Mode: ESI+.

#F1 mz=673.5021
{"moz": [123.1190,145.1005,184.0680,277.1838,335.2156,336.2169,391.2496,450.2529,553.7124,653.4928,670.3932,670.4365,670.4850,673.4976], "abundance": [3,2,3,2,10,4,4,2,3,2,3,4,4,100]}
Neutral losses: HF to 653.4928. By mass alone: 145.1005 C11H13+. No confident formula. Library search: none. Observed at 10.9 min.

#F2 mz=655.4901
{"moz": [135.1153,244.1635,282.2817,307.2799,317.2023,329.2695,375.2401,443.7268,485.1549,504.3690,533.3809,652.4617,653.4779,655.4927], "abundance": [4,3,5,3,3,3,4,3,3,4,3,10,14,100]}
No confident formula. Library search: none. Observed at 11.0 min.

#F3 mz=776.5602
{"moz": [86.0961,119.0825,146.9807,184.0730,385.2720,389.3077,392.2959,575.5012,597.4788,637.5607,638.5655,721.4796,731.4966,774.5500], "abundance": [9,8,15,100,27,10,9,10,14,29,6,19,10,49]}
Ion formula probably C45H79NO7P+. Observed at 10.0 min.
Fragment ions: 731.4966: C43H72O7P+ (C2H7N lost); 575.5012: C37H67O4+; 392.2959: C27H38NO+; 184.0730: C5H15NO4P+; 86.0961: C5H12N+

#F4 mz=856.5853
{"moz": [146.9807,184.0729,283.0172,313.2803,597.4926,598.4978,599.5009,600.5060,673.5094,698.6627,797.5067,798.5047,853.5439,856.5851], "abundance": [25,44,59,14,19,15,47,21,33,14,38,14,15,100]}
Tentatively the lipid PC 42:9 (C50H82NO8P, [M+H]+). (p = 0.58). Observed at 10.6 min.
Fragment ions: 856.5851: C50H83NO8P+ (precursor); 798.5047: C46H73NO8P+ (C4H10 lost); 797.5067: C47H74O8P+ (C3H9N lost); 599.5009: C39H67O4+; 184.0729: C5H15NO4P+

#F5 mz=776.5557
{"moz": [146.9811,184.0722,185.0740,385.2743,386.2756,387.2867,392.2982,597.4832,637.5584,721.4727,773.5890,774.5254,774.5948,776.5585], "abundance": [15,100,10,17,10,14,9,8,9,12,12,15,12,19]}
Ion formula probably C45H79NO7P+. Likely class: Glycerophospholipids. (p = 0.83). Observed at 10.5 min.
Fragment ions: 776.5585: C45H79NO7P+ (precursor); 637.5584: C43H73O3+; 387.2867: C25H39O3+; 385.2743: C25H37O3+; 184.0722: C5H15NO4P+

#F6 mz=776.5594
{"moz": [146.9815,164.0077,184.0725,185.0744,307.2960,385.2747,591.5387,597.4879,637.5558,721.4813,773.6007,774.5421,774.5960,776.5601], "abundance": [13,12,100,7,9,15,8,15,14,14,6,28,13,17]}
C45H79NO7P+; most likely C45H78NO7P as [M+H]+. No structure assigned. Likely class: Glycerophospholipids. A better scan would help confirm this. (p = 0.87). Observed at 10.2 min.
Fragment ions: 776.5601: C45H79NO7P+ (precursor); 637.5558: C43H73O3+; 385.2747: C25H37O3+; 184.0725: C5H15NO4P+

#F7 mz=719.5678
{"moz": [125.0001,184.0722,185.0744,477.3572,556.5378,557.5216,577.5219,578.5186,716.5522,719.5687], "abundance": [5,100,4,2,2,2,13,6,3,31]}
C39H80N2O7P+; most likely C39H79N2O7P as [M+H]+. No structure assigned. (p = 0.88). Observed at 10.2 min.
Fragment ions: 719.5687: C39H80N2O7P+ (precursor); 184.0722: C5H15NO4P+; 125.0001: C2H6O4P+

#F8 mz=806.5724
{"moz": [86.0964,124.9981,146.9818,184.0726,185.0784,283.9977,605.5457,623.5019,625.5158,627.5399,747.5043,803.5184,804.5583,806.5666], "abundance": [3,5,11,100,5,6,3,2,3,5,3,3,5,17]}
C46H81NO8P+; most likely C46H80NO8P as [M+H]+. No structure assigned. Likely class: Glycerophospholipids. (p = 0.89). Observed at 10.8 min.
Fragment ions: 806.5666: C46H81NO8P+ (precursor); 184.0726: C5H15NO4P+

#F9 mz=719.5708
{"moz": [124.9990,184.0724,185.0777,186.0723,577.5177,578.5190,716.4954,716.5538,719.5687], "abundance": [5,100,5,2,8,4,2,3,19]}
C39H80N2O7P+; most likely C39H79N2O7P as [M+H]+. No structure assigned. (p = 0.90). Observed at 10.0 min.
Fragment ions: 719.5687: C39H80N2O7P+ (precursor); 184.0724: C5H15NO4P+

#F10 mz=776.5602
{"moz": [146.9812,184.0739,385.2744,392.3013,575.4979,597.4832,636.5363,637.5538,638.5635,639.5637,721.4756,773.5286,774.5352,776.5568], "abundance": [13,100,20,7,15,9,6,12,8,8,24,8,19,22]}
Ion formula probably C45H79NO7P+. Observed at 9.9 min.
Fragment ions: 776.5568: C45H79NO7P+ (precursor); 637.5538: C43H73O3+; 385.2744: C25H37O3+

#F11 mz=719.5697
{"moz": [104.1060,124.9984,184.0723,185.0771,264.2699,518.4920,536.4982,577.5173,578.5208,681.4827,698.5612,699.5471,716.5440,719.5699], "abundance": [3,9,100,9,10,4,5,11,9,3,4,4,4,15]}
C39H80N2O7P+; most likely C39H79N2O7P as [M+H]+. No structure assigned. (p = 0.83). Observed at 10.5 min.
Fragment ions: 719.5699: C39H80N2O7P+ (precursor); 264.2699: C18H34N+; 184.0723: C5H15NO4P+

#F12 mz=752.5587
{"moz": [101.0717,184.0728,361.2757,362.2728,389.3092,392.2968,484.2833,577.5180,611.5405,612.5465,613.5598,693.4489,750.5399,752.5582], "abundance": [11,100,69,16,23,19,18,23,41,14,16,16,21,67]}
Ion formula probably C43H79NO7P+. Likely class: Glycerophospholipids. (p = 0.82). Observed at 10.9 min.
Fragment ions: 752.5582: C43H79NO7P+ (precursor); 611.5405: C41H71O3+; 577.5180: C37H69O4+; 484.2833: C25H43NO6P+; 184.0728: C5H15NO4P+

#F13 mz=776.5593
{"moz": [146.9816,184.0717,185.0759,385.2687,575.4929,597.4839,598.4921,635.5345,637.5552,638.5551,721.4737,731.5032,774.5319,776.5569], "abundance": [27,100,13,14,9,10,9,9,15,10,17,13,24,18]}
Ion formula probably C45H79NO7P+. Likely class: Glycerophospholipids. A better scan would help confirm this. (p = 0.86). Observed at 10.0 min.
Fragment ions: 776.5569: C45H79NO7P+ (precursor); 731.5032: C43H72O7P+ (C2H7N lost); 637.5552: C43H73O3+; 385.2687: C18H42O6P+; 184.0717: C5H15NO4P+

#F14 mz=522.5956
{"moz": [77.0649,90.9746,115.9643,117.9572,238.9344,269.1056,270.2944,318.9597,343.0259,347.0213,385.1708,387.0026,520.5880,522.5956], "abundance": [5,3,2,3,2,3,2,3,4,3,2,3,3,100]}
Ion formula probably C36H76N+. Observed at 10.2 min.

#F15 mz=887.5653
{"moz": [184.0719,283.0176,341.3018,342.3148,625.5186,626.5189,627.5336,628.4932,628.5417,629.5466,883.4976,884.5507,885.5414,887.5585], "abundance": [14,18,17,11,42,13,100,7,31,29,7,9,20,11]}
C47H84O13P+; most likely C47H83O13P as [M+H]+. No structure assigned. Likely class: Glycerophospholipids. (p = 0.72). Observed at 10.9 min.
Fragment ions: 887.5585: C47H84O13P+ (precursor); 629.5466: C41H73O4+; 627.5336: C41H71O4+; 341.3018: C21H41O3+

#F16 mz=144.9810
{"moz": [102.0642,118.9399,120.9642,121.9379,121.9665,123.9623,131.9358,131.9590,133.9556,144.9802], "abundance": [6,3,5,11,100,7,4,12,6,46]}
Likely inorganic or metal-containing ion. (p = 0.80). Observed at 11.0 min.

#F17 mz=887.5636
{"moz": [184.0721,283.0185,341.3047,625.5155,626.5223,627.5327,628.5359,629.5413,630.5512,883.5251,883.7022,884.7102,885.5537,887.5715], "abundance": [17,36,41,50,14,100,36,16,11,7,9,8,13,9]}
C47H84O13P+; most likely C47H83O13P as [M+H]+. No structure assigned. Likely class: Glycerophospholipids. (p = 0.75). Observed at 10.9 min.
Fragment ions: 887.5715: C47H84O13P+ (precursor); 627.5327: C41H71O4+; 341.3047: C21H41O3+; 283.0185: C8H12O9P+

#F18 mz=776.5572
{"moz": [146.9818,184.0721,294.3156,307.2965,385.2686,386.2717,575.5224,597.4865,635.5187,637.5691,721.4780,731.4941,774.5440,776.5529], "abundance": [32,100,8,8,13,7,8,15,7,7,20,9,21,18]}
C45H79NO7P+; most likely C45H78NO7P as [M+H]+. No structure assigned. Likely class: Glycerophospholipids. A better scan would help confirm this. (p = 0.79). Observed at 10.0 min.
Fragment ions: 776.5529: C45H79NO7P+ (precursor); 731.4941: C43H72O7P+ (C2H7N lost); 385.2686: C18H42O6P+; 307.2965: C21H39O+; 294.3156: C20H40N+; 184.0721: C5H15NO4P+

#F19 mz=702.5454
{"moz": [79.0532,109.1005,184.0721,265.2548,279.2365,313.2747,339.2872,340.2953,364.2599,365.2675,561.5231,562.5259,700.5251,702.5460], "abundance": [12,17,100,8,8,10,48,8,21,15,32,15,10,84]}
Ion formula probably C39H77NO7P+. Likely class: Glycerophospholipids. (p = 0.58). Observed at 10.2 min.
Fragment ions: 702.5460: C39H77NO7P+ (precursor); 561.5231: C37H69O3+; 365.2675: C22H37O4+; 339.2872: C21H39O3+; 313.2747: C19H37O3+; 184.0721: C5H15NO4P+; 109.1005: C8H13+; 79.0532: C6H7+

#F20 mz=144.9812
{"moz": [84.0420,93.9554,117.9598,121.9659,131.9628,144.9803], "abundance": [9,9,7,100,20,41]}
Likely inorganic or metal-containing ion. (p = 0.80). Observed at 10.4 min.

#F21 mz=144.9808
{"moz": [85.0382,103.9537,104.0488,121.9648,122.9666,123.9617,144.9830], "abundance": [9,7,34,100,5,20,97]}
Likely inorganic or metal-containing ion. A better scan would help confirm this. (p = 0.58). Observed at 10.4 min.

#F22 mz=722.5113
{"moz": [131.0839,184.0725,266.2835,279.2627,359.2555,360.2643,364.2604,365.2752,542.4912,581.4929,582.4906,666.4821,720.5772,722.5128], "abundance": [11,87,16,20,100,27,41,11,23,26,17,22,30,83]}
Ion formula probably C41H73NO7P+. Likely class: Glycerophospholipids. (p = 0.89). Observed at 11.0 min.
Fragment ions: 722.5128: C41H73NO7P+ (precursor); 666.4821: C38H69NO6P+ (C3H4O lost); 581.4929: C39H65O3+; 542.4912: C36H64NO2+; 360.2643: C19H39NO3P+; 359.2555: C23H35O3+; 266.2835: C18H36N+; 184.0725: C5H15NO4P+; 131.0839: C10H11+

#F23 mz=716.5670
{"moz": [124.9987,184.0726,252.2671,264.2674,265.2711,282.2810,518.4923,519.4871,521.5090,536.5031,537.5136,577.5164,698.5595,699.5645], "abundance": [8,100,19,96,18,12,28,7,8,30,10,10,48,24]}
Neutral losses: H2O to 698.5595, C6H12O6 to 536.5031. No confident formula. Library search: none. Observed at 10.4 min.

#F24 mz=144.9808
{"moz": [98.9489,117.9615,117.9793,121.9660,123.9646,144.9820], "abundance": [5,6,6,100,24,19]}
Ion formula probably C2H7ClO3P+. Some main peaks are unassigned, so the spectrum may be mixed. Observed at 10.4 min.

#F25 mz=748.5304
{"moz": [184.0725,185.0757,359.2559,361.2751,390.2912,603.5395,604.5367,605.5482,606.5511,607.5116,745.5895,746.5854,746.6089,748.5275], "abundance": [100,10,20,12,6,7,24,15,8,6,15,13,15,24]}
Ion formula probably C43H75NO7P+. Likely class: Glycerophospholipids. (p = 0.58). Observed at 11.1 min.
Fragment ions: 748.5275: C43H75NO7P+ (precursor); 607.5116: C41H67O3+; 605.5482: C39H73O4+; 361.2751: C23H37O3+; 359.2559: C23H35O3+; 184.0725: C5H15NO4P+

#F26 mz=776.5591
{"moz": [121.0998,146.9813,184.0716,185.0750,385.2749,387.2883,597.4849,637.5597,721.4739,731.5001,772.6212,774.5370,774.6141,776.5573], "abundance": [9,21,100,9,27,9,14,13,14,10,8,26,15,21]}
C45H79NO7P+; most likely C45H78NO7P as [M+H]+. No structure assigned. Likely class: Glycerophospholipids. (p = 0.84). Observed at 10.2 min.
Fragment ions: 776.5573: C45H79NO7P+ (precursor); 731.5001: C43H72O7P+ (C2H7N lost); 387.2883: C25H39O3+; 385.2749: C25H37O3+; 184.0716: C5H15NO4P+; 121.0998: C9H13+

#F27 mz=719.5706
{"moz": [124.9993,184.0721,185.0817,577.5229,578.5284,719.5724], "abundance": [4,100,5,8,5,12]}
C39H80N2O7P+; most likely C39H79N2O7P as [M+H]+. No structure assigned. (p = 0.90). Observed at 10.3 min.
Fragment ions: 719.5724: C39H80N2O7P+ (precursor); 578.5284: C33H73NO4P+; 185.0817: C9H13O4+; 184.0721: C5H15NO4P+

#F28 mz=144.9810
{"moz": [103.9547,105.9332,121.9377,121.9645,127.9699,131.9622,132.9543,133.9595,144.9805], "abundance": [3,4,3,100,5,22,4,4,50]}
Likely inorganic or metal-containing ion. (p = 0.80). Observed at 11.2 min.

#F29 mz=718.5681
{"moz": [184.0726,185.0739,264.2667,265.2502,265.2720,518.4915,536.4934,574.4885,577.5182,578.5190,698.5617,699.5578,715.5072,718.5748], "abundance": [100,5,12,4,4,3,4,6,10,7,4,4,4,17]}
Likely the lipid PC O-32:1 (C40H80NO7P, [M+H]+). (p = 0.88). Observed at 10.6 min.
Fragment ions: 718.5748: C40H81NO7P+ (precursor); 577.5182: C37H69O4+; 265.2502: C18H33O+; 264.2667: C18H34N+; 184.0726: C5H15NO4P+

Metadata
Source: Mus musculus
MS platform: maXis
Data set: CalTech murine model autism study
Tags: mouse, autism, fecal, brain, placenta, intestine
